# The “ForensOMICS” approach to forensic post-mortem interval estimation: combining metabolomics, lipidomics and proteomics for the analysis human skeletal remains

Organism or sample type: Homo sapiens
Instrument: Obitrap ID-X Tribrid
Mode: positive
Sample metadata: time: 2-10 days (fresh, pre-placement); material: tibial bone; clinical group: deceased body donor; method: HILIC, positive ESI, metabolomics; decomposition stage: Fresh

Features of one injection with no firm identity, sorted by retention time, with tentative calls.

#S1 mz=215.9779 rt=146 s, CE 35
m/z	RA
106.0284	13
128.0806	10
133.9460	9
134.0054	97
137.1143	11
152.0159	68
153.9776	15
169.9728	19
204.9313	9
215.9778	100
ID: Tentatively 2-Benzothiazolesulfonic acid, O=S(=O)(O)c1nc2ccccc2s1 (C7H5NO3S2, [M+H]+).
Fragment ions: 106.0284: C6H4NO+ (loss of CH2O2S2); 134.0054: C7H4NS+ (loss of H2O3S); 152.0159: C7H6NOS+ (loss of O2S); 153.9776: C6H4NS2+ (loss of CH2O3); 169.9728: C6H4NOS2+ (loss of CH2O2); 215.9778: C7H6NO3S2+ (precursor)
Chance of each structure for C7H5NO3S2 [M+H]+: 2-Benzothiazolesulfonic acid, O=S(=O)(O)c1nc2ccccc2s1, p=0.50; other, p=0.50

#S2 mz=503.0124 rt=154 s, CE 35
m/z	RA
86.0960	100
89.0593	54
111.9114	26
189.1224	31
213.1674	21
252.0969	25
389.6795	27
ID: No confident match or formula.

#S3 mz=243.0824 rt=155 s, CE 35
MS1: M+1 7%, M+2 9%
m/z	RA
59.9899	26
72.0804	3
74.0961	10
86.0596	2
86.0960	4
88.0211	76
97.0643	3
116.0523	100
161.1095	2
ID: Ranked ion formulas (unconfirmed): C7H19N2O3S2+, score 0.32.

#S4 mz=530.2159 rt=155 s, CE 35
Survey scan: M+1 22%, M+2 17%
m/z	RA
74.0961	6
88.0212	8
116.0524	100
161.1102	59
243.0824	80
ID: Ranked ion formulas (unconfirmed): C23H36N3O9S+, score 0.65. The first would be C23H35N3O9S as [M+H]+. If C23H36N3O9S+: fragment formulas: 243.0824 C15H15OS+, 161.1102 C7H17N2S+, 116.0524 C5H10NS+, 88.0212 C3H6NS+, 74.0961 C4H12N+.

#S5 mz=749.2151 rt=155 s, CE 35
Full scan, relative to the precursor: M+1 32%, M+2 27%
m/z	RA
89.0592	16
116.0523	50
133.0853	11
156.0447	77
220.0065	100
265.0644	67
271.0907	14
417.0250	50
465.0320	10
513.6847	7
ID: Not annotated.

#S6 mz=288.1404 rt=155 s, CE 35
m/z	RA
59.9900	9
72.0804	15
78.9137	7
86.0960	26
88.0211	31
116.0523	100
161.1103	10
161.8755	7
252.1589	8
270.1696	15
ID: Ranked ion formulas (unconfirmed): C17H22NOS+, score 0.11.

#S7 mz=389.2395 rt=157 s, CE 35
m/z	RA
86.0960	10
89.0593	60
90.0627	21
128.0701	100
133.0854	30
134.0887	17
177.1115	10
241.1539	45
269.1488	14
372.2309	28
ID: Ion formula probably C20H34N2NaO4+. This ion alone may not settle the call. The spectrum may be mixed.
Fragment ions: 86.0960: C5H12N+; 128.0701: C6H10NO2+; 241.1539: C12H21N2O3+ (loss of C8H13NaO); 269.1488: C13H21N2O4+ (loss of C7H13Na)

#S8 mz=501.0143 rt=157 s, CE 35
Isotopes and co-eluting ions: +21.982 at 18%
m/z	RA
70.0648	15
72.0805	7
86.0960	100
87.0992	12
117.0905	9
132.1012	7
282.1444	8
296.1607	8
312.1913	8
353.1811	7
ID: No confident match or formula.
